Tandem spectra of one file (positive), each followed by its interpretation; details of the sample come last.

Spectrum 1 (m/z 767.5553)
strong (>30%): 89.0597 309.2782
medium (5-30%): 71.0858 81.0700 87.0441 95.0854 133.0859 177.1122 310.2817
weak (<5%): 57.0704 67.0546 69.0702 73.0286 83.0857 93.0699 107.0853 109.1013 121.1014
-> Ion formula probably C40H79O13+. Confidence 0.57. RT = 8.0 min.
Ranked candidates for C40H78O13 [M+H]+: CCCCCCCCC=CCCCCCCCC(=O)OCCOCCOCCOCCOCCOCCOCCOCCOCCOCCOCCO (in silico), p=14%; none of these, p=86%
Peak formulas, by exact mass: 67.0546 = C5H7+; 69.0702 = C5H9+; 71.0858 = C5H11+; 81.0700 = C6H9+; 87.0441 = C4H7O2+; 89.0597 = C4H9O2+; 95.0854 = C7H11+; 177.1122 = C8H17O4+; 309.2782 = C20H37O2+

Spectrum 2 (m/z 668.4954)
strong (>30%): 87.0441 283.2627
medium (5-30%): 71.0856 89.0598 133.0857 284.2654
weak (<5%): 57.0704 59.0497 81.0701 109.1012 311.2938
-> [M+NH4]+ of C34H66O11; a weak lead is CCCCCCCCCCCCCCCCCC(=O)OCCOCCOCCOCCOCCOCCOCCOCC(=O)O or something close to it. Class: Carboxylic acids and derivatives. Another ion of the same compound would help confirm this. Confidence 0.56. RT = 8.3 min.
Peak formulas, by exact mass: 57.0704 = C4H9+; 71.0856 = C5H11+; 87.0441 = C4H7O2+; 89.0598 = C4H9O2+; 283.2627 = C18H35O2+

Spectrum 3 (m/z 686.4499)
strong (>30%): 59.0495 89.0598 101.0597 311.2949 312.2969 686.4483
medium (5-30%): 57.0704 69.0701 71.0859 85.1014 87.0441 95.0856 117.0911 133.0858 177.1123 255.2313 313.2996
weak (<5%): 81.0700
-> By mass alone: 95.0856 C7H11+, 89.0598 C4H9O2+, 87.0441 C4H7O2+, 85.1014 C6H13+, 71.0859 C5H11+, 69.0701 C5H9+, 59.0495 C3H7O+, 57.0704 C4H9+. Possible markers: 89.0598 (polyethylene glycol unit). RT = 8.5 min

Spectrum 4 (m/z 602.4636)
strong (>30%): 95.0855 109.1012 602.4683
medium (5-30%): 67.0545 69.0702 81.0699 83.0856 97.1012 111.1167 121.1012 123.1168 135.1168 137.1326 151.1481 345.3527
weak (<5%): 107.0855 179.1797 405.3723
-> By mass alone: 151.1481 C11H19+, 137.1326 C10H17+, 135.1168 C10H15+, 123.1168 C9H15+, 121.1012 C9H13+, 111.1167 C8H15+, 109.1012 C8H13+, 107.0855 C8H11+, 97.1012 C7H13+, 95.0855 C7H11+, 83.0856 C6H11+, 81.0699 C6H9+, 69.0702 C5H9+, 67.0545 C5H7+. Ranked ion formulas (unconfirmed): C33H64NO8+ (97% of fragment height). RT = 8.9 min

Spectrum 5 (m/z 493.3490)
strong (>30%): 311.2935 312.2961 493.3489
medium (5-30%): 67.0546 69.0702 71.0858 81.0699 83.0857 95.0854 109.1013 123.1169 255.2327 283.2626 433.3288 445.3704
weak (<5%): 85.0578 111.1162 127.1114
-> Ion formula probably C27H50NaO6+. RT = 8.9 min.
Peak formulas, by exact mass: 67.0546 = C5H7+; 69.0702 = C5H9+; 71.0858 = C5H11+; 81.0699 = C6H9+; 83.0857 = C6H11+; 95.0854 = C7H11+; 109.1013 = C8H13+; 111.1162 = C8H15+; 123.1169 = C9H15+; 127.1114 = C8H15O+; 255.2327 = C16H31O2+; 283.2626 = C18H35O2+; 311.2935 = C20H39O2+; 433.3288 = C25H46NaO4+ (loss of C2H4O2); 493.3489 = precursor

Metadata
Sample origin: Homo sapiens
Acquired on: Q Exactive
Study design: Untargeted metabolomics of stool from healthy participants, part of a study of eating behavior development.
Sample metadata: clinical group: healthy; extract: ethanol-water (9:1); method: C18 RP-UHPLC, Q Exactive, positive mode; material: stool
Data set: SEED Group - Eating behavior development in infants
Tags: Metabolomics
